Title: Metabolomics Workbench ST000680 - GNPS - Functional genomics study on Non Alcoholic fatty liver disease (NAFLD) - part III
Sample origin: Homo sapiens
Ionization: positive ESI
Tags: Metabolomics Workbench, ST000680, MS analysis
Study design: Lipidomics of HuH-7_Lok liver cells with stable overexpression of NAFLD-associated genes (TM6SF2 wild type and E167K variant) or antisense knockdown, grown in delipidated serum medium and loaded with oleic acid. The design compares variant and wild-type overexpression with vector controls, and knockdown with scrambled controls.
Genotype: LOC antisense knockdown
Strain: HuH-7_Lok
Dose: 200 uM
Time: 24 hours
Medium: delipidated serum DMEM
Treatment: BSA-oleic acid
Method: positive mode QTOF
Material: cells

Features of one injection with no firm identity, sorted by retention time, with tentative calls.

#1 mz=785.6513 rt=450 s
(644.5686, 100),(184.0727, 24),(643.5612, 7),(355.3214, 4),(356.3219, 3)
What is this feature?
Composition C45H90N2O6P+; not identified further.

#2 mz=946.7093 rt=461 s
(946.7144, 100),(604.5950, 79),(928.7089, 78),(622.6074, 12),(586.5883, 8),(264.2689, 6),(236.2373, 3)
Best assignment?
Composition C52H100NO13+; not identified further.

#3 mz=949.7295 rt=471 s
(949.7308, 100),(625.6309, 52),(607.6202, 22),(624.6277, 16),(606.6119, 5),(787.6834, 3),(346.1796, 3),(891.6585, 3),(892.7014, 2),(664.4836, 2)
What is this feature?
Tentative composition C52H102NO13+. The selected precursor is its M+1 isotope peak.

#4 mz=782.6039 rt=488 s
(782.6003, 100) "C45H85NO7P+ (precursor)",(363.2889, 24) "C23H39O3+",(420.3240, 18),(641.5872, 9) "C43H77O3+",(723.4885, 2),(599.5022, 2) "C39H67O4+",(486.2957, 2) "C25H45NO6P+",(271.2417, 2) "C20H31+",(764.6028, 1),(335.3348, 1),(184.0722, 1) "C5H15NO4P+",(322.3460, 1)
Annotation?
Tentatively the lipid PE O-40:4 (C45H84NO7P, [M+H]+).

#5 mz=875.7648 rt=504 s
(817.7082, 100) "C48H97O9+",(875.7760, 94),(576.5116, 22),(184.0732, 12) "C9H12O4+•",(788.6166, 11),(604.5434, 8),(575.5002, 6) "C32H67N2O6+",(816.5927, 5),(690.6252, 4) "C40H84NO7+",(840.6591, 4),(577.5207, 4),(578.5261, 3)
What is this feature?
Tentatively the lipid HexCer 44:0;O3 (C50H99NO9, [M+NH4]+).

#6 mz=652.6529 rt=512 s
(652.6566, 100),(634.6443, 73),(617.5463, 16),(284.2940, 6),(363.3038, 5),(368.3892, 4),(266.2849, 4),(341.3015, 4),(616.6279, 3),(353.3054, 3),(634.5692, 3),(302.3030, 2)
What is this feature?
Tentative composition C42H84NO3+. The selected precursor is its M+2 isotope peak.

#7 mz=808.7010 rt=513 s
(808.6995, 100) "C49H94NO7+ (precursor)",(521.4542, 17) "C33H61O4+",(773.6647, 14) "C49H89O6+",(519.4394, 9) "C33H59O4+",(549.4884, 8) "C35H65O4+",(547.4763, 7),(749.5024, 5),(537.4508, 5) "C33H61O5+",(625.5173, 5),(278.2842, 5) "C19H36N+",(628.6358, 4) "C43H82NO+",(264.2675, 3) "C18H34N+",(535.4445, 3),(791.6719, 3) "C49H91O7+"
Which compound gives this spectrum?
Tentatively the lipid HexCer 43:1;O2 (C49H95NO8, [M+H-H2O]+). This ion alone may not settle the call.

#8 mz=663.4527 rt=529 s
(663.4545, 100) "C42H64O4P+ (precursor)",(645.6329, 47),(607.3906, 45) "C38H56O4P+",(551.3275, 41) "C34H48O4P+",(495.2631, 38) "C30H40O4P+",(439.2034, 12) "C26H32O4P+",(551.4436, 9),(627.6276, 5),(383.1394, 4) "C22H24O4P+",(276.2688, 3),(262.2526, 3),(277.2706, 2),(263.2563, 2),(523.4191, 2)
Identity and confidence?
Composition C42H64O4P+; not identified further. Class: Organic phosphoric acids and derivatives.

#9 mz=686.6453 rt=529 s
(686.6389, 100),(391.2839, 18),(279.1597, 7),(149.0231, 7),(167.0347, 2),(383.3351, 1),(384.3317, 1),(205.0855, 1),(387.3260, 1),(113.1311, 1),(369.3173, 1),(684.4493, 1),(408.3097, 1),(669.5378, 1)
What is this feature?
Tentative composition C43H85NNaO3+. This ion alone may not settle the call.

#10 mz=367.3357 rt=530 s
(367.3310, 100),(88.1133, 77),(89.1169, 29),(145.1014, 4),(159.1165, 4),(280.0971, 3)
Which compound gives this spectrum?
Small ions: 159.1165 C12H15+, 145.1014 C11H13+. No confident formula. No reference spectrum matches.

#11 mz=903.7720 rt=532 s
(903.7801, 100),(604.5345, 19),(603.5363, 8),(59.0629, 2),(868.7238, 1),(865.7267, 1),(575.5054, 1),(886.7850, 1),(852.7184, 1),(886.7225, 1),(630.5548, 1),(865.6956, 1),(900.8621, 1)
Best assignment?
Tentative composition C55H103N2O7+. This ion alone may not settle the call.

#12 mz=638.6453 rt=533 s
(638.6413, 100) "C41H84NO3+ (precursor)",(620.6328, 72) "C41H82NO2+",(603.5342, 27),(339.2857, 21),(270.2789, 5) "C17H36NO+",(602.6177, 4),(368.3896, 3) "C24H50NO+",(284.2935, 3),(621.5502, 3)
Which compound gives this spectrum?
Likely formula C41H83NO3 ([M+H]+, ion C41H84NO3+). Class: Sphingolipids. A better scan would help confirm this.

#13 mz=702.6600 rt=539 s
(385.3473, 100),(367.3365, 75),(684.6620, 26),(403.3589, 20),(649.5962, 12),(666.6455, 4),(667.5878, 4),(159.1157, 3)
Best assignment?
Candidate ion formulas, none certain: C42H88NO6+ (56% of fragment height). If right, neutral C42H84O6, [M+NH4]+. If C42H88NO6+: assigned ions: 385.3473 C27H45O+, 367.3365 C27H43+. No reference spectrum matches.

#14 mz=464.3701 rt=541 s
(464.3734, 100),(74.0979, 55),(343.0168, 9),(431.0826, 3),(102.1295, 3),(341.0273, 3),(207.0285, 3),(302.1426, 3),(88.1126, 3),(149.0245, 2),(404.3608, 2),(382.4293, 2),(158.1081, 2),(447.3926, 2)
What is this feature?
Tentative composition C28H50NO4+. A better scan would help confirm this.

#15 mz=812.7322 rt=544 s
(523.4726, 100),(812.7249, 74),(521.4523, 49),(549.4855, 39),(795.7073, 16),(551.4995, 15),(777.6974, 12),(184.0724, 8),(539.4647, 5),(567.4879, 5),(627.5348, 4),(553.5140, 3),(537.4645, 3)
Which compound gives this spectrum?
Mass differences fit NH3 to 795.7073, H2O + NH3 to 777.6974. No confident formula. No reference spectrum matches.

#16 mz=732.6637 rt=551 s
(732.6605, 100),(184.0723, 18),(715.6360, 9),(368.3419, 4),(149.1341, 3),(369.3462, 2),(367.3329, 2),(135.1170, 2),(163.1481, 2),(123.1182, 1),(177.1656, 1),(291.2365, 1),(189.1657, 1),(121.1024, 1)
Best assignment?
Mass differences fit NH3 to 715.6360. Small ions: 163.1481 C12H19+, 135.1170 C10H15+. No confident formula. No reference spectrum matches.

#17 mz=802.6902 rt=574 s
(784.7515, 100),(522.5244, 99) "C34H68NO2+",(520.5085, 61) "C34H66NO2+",(531.4376, 44) "C34H59O4+",(540.5309, 39),(533.4570, 29) "C34H61O4+",(505.4271, 22) "C32H57O4+",(547.4720, 21) "C35H63O4+",(538.5235, 18),(507.4409, 18) "C32H59O4+",(559.4703, 18) "C36H63O4+",(573.4869, 17) "C37H65O4+",(545.4531, 14) "C35H61O4+",(502.4936, 14)
Annotation?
Composition C50H92NO6+; not identified further. Class: Glycerolipids.

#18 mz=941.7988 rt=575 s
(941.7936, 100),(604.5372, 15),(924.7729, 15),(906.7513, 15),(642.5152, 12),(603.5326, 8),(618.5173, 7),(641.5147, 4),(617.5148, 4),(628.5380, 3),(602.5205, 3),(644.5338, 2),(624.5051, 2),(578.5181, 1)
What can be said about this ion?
Tentative composition C59H106NO7+. The selected precursor is its M+1 isotope peak.

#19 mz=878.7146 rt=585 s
(605.5272, 100),(579.4995, 99) "C36H67O5+",(577.5103, 88),(591.5151, 68) "C41H67O2+",(533.4517, 61) "C32H62NaO4+",(861.7275, 38),(563.4985, 31) "C34H68NaO4+",(796.6481, 28),(603.5289, 27) "C37H72NaO4+",(606.5570, 23),(578.5144, 21),(609.4843, 18),(575.5002, 17),(604.5311, 9)
Which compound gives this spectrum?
Tentative composition C54H97NNaO6+. This ion alone may not settle the call.

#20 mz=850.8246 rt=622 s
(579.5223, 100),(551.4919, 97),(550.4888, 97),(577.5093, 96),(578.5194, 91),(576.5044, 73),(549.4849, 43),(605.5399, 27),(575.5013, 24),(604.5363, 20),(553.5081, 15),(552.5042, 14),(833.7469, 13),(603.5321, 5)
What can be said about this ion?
Tentative composition C54H108NO5+. A better scan would help confirm this. Much of the strong signal is not assigned to this ion.

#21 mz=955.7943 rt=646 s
(656.5668, 100),(938.8223, 85),(632.5682, 80),(604.5378, 66),(655.5640, 59),(631.5644, 47),(603.5332, 44),(628.5376, 26),(578.5218, 22),(920.8116, 19),(630.5523, 17),(682.5838, 16) "C43H79NaO4+•",(577.5179, 15),(339.2890, 11) "C21H39O3+"
Annotation?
Tentative composition C58H108NaO8+. This ion alone may not settle the call.

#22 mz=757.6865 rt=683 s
(757.6818, 100) "C53H89O2+ (precursor)",(369.3524, 11) "C27H45+",(389.3417, 5) "C26H45O2+",(616.5259, 2),(367.3406, 2),(301.2837, 2),(184.0732, 2),(373.3458, 1) "C26H45O+",(243.2095, 1) "C18H27+",(481.4157, 1),(367.3208, 1),(645.5443, 1),(231.2074, 1),(574.5015, 1)
Annotation?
Likely the lipid CE 26:4 (C53H88O2, [M+H]+). A better scan would help confirm this.

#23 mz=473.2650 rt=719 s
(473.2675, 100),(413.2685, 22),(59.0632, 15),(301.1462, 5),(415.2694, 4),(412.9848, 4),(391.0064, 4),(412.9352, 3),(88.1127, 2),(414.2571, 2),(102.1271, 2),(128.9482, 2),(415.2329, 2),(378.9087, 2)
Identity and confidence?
Small ions: 102.1271 C6H16N+, 88.1127 C5H14N+. No confident formula. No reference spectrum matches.

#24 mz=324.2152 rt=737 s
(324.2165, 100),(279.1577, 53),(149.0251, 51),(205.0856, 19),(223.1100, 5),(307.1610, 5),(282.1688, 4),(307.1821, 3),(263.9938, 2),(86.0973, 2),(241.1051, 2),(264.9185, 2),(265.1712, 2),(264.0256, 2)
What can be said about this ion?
Mass differences fit C2H7N to 279.1577. Candidate ion formulas, none certain: C18H30NO4+ (38% of fragment height). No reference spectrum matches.
